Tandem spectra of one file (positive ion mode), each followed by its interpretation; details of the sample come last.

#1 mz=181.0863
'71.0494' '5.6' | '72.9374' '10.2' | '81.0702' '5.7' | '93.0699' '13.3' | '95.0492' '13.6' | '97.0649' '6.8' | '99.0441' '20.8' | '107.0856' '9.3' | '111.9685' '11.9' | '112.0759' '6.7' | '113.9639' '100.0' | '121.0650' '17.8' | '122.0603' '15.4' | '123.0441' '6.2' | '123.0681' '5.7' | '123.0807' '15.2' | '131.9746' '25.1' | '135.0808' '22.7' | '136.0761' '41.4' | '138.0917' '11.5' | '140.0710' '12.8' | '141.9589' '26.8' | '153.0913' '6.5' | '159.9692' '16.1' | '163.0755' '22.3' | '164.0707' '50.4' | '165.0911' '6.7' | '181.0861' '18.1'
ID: The ion is C10H13O3+. Much of the strong signal is not assigned to this ion. It comes off at 2.3 min.

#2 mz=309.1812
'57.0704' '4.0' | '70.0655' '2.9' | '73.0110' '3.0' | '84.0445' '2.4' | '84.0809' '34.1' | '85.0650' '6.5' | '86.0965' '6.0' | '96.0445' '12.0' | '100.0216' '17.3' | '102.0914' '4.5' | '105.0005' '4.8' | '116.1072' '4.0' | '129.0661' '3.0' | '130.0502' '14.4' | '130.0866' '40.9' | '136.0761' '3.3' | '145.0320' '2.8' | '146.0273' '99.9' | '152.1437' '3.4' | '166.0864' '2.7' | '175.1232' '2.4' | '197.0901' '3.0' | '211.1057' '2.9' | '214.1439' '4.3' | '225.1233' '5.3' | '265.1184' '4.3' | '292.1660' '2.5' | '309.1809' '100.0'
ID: Best ion formula, uncertain: C16H25N2O4+. A better scan would help confirm this. It comes off at 2.1 min.

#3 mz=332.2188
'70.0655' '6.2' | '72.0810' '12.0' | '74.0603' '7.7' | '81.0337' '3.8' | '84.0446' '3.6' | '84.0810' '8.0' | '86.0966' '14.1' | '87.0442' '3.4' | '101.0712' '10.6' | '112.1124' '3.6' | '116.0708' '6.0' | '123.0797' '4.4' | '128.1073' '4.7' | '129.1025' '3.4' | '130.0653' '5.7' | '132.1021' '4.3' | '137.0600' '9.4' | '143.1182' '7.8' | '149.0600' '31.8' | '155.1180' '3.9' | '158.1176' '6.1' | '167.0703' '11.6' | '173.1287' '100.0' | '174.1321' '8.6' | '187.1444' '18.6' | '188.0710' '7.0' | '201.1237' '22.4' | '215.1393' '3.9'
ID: Tentatively Thr-Val-Ile, CCC(C)C(NC(=O)C(NC(=O)C(N)C(C)O)C(C)C)C(=O)O or a related isomer (C15H29N3O5, [M+H]+). It comes off at 2.2 min.
Chance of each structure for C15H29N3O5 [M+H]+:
- Thr-Val-Ile, CCC(C)C(NC(=O)C(NC(=O)C(N)C(C)O)C(C)C)C(=O)O 0.21
- Thr-Val-Leu, CC(C)CC(NC(=O)C(NC(=O)C(N)C(C)O)C(C)C)C(=O)O 0.13
- not listed 0.66
Annotated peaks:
- 70.0655 C4H8N+
- 72.0810 C4H10N+
- 74.0603 C3H8NO+
- 84.0810 C5H10N+
- 86.0966 C5H12N+
- 101.0712 C4H9N2O+
- 116.0708 C5H10NO2+
- 128.1073 C7H14NO+
- 130.0653 C9H8N+
- 132.1021 C6H14NO2+
- 137.0600 C8H9O2+
- 143.1182 C7H15N2O+
- 149.0600 C9H9O2+
- 158.1176 C8H16NO2+
- 167.0703 C9H11O3+
- 173.1287 C8H17N2O2+
- 187.1444 C9H19N2O2+
- 201.1237 C9H17N2O3+

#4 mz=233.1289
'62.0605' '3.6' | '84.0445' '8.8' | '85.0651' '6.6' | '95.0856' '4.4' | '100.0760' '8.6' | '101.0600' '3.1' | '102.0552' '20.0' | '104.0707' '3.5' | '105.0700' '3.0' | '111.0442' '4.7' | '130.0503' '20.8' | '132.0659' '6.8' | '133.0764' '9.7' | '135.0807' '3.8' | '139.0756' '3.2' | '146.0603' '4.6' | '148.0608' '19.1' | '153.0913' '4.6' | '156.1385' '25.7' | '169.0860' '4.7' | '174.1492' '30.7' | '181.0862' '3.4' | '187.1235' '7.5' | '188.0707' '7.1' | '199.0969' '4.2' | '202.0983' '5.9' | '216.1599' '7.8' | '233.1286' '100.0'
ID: Best ion formula, uncertain: C13H17N2O2+. A better scan would help confirm this. It comes off at 2.1 min.

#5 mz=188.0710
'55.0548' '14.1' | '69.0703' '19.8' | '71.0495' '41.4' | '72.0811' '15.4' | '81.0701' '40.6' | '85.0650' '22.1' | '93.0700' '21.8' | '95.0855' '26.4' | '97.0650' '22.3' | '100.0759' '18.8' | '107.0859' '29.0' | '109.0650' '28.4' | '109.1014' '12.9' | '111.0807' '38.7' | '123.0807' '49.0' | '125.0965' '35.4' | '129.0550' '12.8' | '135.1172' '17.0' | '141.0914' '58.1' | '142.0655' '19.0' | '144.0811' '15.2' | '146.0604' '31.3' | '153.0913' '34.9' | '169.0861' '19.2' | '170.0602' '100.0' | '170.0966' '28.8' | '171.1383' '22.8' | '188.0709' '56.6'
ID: Best ion formula, uncertain: C11H10NO2+. Possibly formed in the source. It comes off at 2.2 min.

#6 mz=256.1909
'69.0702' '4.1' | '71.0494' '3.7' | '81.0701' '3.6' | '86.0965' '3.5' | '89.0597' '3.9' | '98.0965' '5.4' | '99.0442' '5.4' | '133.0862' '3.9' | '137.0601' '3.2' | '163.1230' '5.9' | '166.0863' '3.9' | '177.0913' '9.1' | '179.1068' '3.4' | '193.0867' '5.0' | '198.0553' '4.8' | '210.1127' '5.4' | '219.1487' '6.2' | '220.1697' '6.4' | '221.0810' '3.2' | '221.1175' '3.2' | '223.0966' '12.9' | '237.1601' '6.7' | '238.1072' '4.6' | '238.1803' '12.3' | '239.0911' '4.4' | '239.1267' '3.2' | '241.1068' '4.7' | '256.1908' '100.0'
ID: Best ion formula, uncertain: C14H26NO3+. It comes off at 2.2 min.

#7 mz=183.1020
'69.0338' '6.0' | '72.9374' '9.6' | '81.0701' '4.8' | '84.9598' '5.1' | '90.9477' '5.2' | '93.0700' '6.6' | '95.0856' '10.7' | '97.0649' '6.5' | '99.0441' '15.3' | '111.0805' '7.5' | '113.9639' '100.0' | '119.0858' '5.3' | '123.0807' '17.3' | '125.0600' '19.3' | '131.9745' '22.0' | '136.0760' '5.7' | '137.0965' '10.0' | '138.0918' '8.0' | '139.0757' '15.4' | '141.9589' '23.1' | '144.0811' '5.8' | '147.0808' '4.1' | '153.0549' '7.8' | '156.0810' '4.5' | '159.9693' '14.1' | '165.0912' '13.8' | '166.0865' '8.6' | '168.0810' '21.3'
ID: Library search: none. No formula scored well. Precursor loses H2O to 165.0912, CH2O2 to 137.0965, C2H4O2 to 123.0807. Small ions: 153.0549 C8H9O3+, 139.0757 C8H11O2+, 138.0918 C8H12NO+, 137.0965 C9H13O+, 136.0760 C8H10NO+, 125.0600 C7H9O2+, 123.0807 C8H11O+, 119.0858 C9H11+, 111.0805 C7H11O+, 99.0441 C5H7O2+, 97.0649 C6H9O+, 95.0856 C7H11+, 93.0700 C7H9+, 69.0338 C4H5O+. It comes off at 2.2 min.

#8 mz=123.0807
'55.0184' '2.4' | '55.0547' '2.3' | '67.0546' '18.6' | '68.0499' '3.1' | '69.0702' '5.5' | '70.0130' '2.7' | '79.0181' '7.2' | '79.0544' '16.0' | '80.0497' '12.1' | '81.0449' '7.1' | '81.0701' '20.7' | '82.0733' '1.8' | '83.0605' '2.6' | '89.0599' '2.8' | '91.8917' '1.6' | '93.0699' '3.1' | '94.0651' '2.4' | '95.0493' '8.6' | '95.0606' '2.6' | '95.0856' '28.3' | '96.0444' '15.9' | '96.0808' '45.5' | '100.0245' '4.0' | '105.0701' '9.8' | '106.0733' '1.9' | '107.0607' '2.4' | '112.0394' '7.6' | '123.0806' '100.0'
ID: Likely formula C8H10O ([M+H]+, ion C8H11O+). It comes off at 2.3 min.
Annotated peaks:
- 55.0184 C3H3O+ (loss of C5H8)
- 55.0547 C4H7+ (loss of C4H4O)
- 67.0546 C5H7+ (loss of C3H4O)
- 69.0702 C5H9+ (loss of C3H2O)
- 79.0181 C5H3O+ (loss of C3H8)
- 79.0544 C6H7+ (loss of C2H4O)
- 81.0701 C6H9+ (loss of C2H2O)
- 93.0699 C7H9+ (loss of CH2O)
- 95.0493 C6H7O+ (loss of C2H4)
- 95.0856 C7H11+ (loss of CO)
- 105.0701 C8H9+ (loss of H2O)
- 123.0806 precursor

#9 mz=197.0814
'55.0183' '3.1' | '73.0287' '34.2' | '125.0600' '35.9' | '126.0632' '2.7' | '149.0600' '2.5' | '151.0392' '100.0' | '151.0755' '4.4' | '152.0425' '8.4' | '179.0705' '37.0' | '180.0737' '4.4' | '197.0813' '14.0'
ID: Tentatively beta-Hydroxypropiovanillone, COc1cc(C(=O)CCO)ccc1O (C10H12O4, [M+H]+). It comes off at 2.2 min.
Chance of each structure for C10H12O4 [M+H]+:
- beta-Hydroxypropiovanillone, COc1cc(C(=O)CCO)ccc1O 0.57
- 3-hydroxy-1-(3-hydroxy-4-methoxyphenyl)propan-1-one, COc1ccc(C(=O)CCO)cc1O 0.03
- not listed 0.40
Annotated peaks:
- 73.0287 C3H5O2+
- 125.0600 C7H9O2+ (loss of C3H4O2)
- 151.0392 C8H7O3+ (loss of C2H6O)
- 151.0755 C9H11O2+ (loss of CH2O2)
- 179.0705 C10H11O3+ (loss of H2O)
- 197.0813 precursor

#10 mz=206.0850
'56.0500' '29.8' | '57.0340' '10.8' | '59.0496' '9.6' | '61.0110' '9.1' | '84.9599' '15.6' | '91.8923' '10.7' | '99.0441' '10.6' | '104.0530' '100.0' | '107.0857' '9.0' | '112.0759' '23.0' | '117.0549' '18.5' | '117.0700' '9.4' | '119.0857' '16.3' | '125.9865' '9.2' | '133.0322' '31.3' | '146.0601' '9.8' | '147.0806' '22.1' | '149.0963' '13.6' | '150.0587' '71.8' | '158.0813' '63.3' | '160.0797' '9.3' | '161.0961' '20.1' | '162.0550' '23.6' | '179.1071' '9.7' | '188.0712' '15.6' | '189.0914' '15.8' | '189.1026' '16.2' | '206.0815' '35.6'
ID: Tentatively N-propanoyl-methionine, CCC(=O)NC(CCSC)C(=O)O (C8H15NO3S, [M+H]+). It comes off at 2.2 min.
Chance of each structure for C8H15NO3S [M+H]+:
- N-propanoyl-methionine, CCC(=O)NC(CCSC)C(=O)O 0.70
- not listed 0.30
Annotated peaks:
- 56.0500 C3H6N+
- 57.0340 C3H5O+
- 59.0496 C3H7O+
- 61.0110 C2H5S+
- 99.0441 C5H7O2+
- 104.0530 C4H10NS+
- 107.0857 C8H11+ (loss of H5NO3S)
- 112.0759 C6H10NO+ (loss of C2H6O2S)
- 117.0549 C5H9O3+ (loss of C3H7NS)
- 133.0322 C5H9O2S+ (loss of C3H7NO)
- 150.0587 C5H12NO2S+ (loss of C3H4O)
- 158.0813 C7H12NO3+ (loss of CH4S)
- 160.0797 C7H14NOS+ (loss of CH2O2)

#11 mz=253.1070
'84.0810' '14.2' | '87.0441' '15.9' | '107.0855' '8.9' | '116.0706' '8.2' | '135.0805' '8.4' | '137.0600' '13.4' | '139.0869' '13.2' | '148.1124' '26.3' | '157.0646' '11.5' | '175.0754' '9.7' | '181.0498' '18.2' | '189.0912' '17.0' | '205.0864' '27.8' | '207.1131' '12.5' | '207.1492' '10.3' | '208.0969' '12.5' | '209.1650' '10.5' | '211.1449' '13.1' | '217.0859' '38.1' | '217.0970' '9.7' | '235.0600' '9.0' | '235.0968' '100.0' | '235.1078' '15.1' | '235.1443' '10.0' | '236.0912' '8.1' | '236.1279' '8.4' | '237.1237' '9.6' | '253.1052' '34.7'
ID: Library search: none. No formula scored well. Precursor loses H2O to 235.0968, 2 H2O to 217.0859, CH2O2 + H2O to 189.0912. Small ions: 148.1124 C10H14N+, 137.0600 C8H9O2+, 135.0805 C9H11O+, 116.0706 C5H10NO2+, 107.0855 C8H11+, 87.0441 C4H7O2+, 84.0810 C5H10N+. It comes off at 2.2 min.

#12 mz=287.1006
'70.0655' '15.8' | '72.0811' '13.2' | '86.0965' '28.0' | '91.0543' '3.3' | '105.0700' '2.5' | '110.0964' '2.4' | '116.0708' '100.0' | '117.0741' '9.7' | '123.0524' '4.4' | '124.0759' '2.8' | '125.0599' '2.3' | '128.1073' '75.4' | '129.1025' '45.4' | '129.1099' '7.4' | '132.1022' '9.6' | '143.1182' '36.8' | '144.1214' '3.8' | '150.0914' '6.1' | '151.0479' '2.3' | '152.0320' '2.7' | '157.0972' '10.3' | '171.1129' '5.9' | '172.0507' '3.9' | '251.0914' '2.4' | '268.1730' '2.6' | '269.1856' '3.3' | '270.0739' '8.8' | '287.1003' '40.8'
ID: Tentatively Phenylacetylglutamine, NC(=O)CCC(NC(=O)Cc1ccccc1)C(=O)O (C13H16N2O4, [M+Na]+). It comes off at 2.1 min.
Chance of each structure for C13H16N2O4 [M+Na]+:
- Phenylacetylglutamine, NC(=O)CCC(NC(=O)Cc1ccccc1)C(=O)O 0.63
- not listed 0.37
Annotated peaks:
- 70.0655 C4H8N+
- 72.0811 C4H10N+
- 86.0965 C5H12N+
- 116.0708 C5H10NO2+
- 123.0524 C4H8N2NaO+
- 128.1073 C7H14NO+
- 129.1025 C6H13N2O+
- 150.0914 C9H12NO+
- 157.0972 C7H13N2O2+
- 270.0739 C13H13NNaO4+ (loss of NH3)
- 287.1003 precursor

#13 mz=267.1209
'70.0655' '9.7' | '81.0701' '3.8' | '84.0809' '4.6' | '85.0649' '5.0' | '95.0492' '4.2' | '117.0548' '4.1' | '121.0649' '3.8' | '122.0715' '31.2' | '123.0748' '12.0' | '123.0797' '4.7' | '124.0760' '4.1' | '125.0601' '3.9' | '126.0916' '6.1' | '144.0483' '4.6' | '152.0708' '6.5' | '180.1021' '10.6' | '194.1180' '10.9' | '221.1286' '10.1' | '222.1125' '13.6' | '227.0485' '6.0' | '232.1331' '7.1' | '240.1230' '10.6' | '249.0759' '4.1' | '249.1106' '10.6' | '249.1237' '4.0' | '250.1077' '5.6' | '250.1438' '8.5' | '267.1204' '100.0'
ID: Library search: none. No formula scored well. Precursor loses H2O to 249.1106. Small ions: 126.0916 C7H12NO+, 125.0601 C7H9O2+, 122.0715 C6H8N3+, 121.0649 C8H9O+, 117.0548 C5H9O3+, 95.0492 C6H7O+, 85.0649 C5H9O+, 84.0809 C5H10N+, 81.0701 C6H9+, 70.0655 C4H8N+. Often a marker: 70.0655 (proline immonium); isomers are possible. It comes off at 2.2 min.

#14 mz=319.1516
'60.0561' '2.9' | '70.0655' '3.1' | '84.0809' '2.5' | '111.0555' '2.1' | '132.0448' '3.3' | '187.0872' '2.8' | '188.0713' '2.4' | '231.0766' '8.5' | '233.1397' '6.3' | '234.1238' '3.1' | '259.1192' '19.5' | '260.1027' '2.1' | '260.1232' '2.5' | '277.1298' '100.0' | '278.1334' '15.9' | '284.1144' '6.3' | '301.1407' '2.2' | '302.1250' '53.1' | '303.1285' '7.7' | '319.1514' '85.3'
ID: Best ion formula, uncertain: C14H19N6O3+. A better scan would help confirm this. It comes off at 2.1 min.
Annotated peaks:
- 231.0766 C12H11N2O3+ (loss of C2H8N4)
- 233.1397 C12H17N4O+ (loss of C2H2N2O2)
- 259.1192 C13H15N4O2+ (loss of CH4N2O)
- 277.1298 C13H17N4O3+ (loss of CH2N2)
- 284.1144 C14H14N5O2+ (loss of H2O + NH3)
- 302.1250 C14H16N5O3+ (loss of NH3)
- 319.1514 precursor

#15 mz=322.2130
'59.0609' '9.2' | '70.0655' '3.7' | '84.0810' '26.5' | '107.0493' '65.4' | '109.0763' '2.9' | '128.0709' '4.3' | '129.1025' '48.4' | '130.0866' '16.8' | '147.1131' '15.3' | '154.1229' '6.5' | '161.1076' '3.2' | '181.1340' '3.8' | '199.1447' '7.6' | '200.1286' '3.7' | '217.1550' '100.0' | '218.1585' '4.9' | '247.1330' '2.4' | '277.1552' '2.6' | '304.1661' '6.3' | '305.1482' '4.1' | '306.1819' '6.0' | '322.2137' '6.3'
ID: Likely formula C17H27N3O3 ([M+H]+, ion C17H28N3O3+). It comes off at 2.1 min.
Annotated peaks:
- 59.0609 C2H7N2+
- 84.0810 C5H10N+
- 107.0493 C7H7O+
- 128.0709 C6H10NO2+
- 129.1025 C6H13N2O+
- 130.0866 C6H12NO2+
- 147.1131 C6H15N2O2+
- 154.1229 C9H16NO+
- 199.1447 C10H19N2O2+
- 217.1550 C10H21N2O3+
- 306.1819 C16H24N3O3+ (loss of CH4)
- 322.2137 precursor

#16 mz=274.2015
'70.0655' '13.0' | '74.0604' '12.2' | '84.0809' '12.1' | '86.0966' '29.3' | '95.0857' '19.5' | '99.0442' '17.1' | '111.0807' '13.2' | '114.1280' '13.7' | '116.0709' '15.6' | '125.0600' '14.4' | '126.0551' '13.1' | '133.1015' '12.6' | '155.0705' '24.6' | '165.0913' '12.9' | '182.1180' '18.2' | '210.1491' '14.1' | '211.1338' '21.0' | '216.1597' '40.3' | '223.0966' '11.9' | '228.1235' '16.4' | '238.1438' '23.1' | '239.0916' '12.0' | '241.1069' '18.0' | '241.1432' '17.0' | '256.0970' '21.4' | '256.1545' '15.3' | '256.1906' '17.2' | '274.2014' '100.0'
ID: Best ion formula, uncertain: C14H28NO4+. It comes off at 2.3 min.
Annotated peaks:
- 70.0655 C4H8N+
- 74.0604 C3H8NO+
- 84.0809 C5H10N+
- 86.0966 C5H12N+
- 95.0857 C7H11+
- 99.0442 C5H7O2+
- 111.0807 C7H11O+
- 114.1280 C7H16N+
- 116.0709 C5H10NO2+
- 125.0600 C7H9O2+
- 126.0551 C6H8NO2+
- 133.1015 C10H13+
- 210.1491 C12H20NO2+ (loss of C2H8O2)
- 211.1338 C12H19O3+ (loss of C2H9NO)
- 216.1597 C11H22NO3+ (loss of C3H6O)
- 256.1906 C14H26NO3+ (loss of H2O)
- 274.2014 precursor

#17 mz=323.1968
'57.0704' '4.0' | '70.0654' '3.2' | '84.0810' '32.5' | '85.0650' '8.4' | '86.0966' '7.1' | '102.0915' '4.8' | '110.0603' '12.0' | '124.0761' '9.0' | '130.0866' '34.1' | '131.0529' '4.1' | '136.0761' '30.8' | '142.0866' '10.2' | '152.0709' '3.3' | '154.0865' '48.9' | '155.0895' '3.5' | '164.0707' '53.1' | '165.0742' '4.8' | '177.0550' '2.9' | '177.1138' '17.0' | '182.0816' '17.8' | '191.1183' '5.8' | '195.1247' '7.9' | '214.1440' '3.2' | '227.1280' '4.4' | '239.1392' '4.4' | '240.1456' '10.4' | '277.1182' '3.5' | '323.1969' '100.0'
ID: Best ion formula, uncertain: C17H27N2O4+. It comes off at 2.3 min.
Annotated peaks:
- 57.0704 C4H9+
- 70.0654 C4H8N+
- 84.0810 C5H10N+
- 85.0650 C5H9O+
- 86.0966 C5H12N+
- 102.0915 C5H12NO+
- 110.0603 C6H8NO+
- 124.0761 C7H10NO+
- 130.0866 C6H12NO2+
- 136.0761 C8H10NO+
- 142.0866 C7H12NO2+
- 152.0709 C8H10NO2+
- 154.0865 C8H12NO2+
- 164.0707 C9H10NO2+
- 177.0550 C10H9O3+
- 182.0816 C9H12NO3+
- 191.1183 C11H15N2O+
- 214.1440 C11H20NO3+
- 227.1280 C12H19O4+ (loss of C5H8N2)
- 239.1392 C12H19N2O3+ (loss of C5H8O)
- 323.1969 precursor

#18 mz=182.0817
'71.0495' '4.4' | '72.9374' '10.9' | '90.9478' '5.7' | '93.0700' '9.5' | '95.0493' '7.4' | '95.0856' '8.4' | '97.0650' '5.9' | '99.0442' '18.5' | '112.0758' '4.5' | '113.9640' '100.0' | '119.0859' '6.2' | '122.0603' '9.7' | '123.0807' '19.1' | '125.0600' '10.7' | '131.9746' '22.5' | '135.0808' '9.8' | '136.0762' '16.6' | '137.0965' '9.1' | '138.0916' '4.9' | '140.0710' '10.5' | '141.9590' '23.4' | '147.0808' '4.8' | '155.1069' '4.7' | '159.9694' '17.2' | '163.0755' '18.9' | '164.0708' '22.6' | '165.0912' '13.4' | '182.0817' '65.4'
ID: Best ion formula, uncertain: C9H12NO3+. Much of the strong signal is not assigned to this ion. It comes off at 2.3 min.

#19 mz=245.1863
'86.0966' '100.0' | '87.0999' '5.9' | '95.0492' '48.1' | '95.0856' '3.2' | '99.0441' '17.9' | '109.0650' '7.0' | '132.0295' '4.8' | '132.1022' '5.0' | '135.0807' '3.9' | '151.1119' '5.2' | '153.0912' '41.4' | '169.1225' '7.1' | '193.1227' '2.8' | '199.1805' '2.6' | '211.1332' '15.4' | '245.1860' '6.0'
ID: Tentatively Leucylleucine, CC(C)CC(N)C(=O)NC(CC(C)C)C(=O)O or a related isomer (C12H24N2O3, [M+H]+). Class: Carboxylic acids and derivatives. It comes off at 2.1 min.
Chance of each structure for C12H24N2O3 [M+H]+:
- H-Leu-Ile-OH, CCC(C)C(NC(=O)C(N)CC(C)C)C(=O)O 0.06
- Leucylleucine, CC(C)CC(N)C(=O)NC(CC(C)C)C(=O)O 0.05
- not listed 0.89
Annotated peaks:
- 86.0966 C5H12N+
- 95.0492 C6H7O+
- 99.0441 C5H7O2+
- 109.0650 C7H9O+
- 132.1022 C6H14NO2+
- 151.1119 C10H15O+ (loss of C2H10N2O2)
- 153.0912 C9H13O2+ (loss of C3H12N2O)
- 169.1225 C10H17O2+ (loss of C2H8N2O)
- 245.1860 precursor

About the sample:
Organism or sample type: Homo sapiens
Acquired on: Q Exactive
Study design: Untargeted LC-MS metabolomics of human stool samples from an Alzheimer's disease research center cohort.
Material: stool
Study: U19 Stanford ADRC Samples
Tags: metabolomics, stool samples
Repository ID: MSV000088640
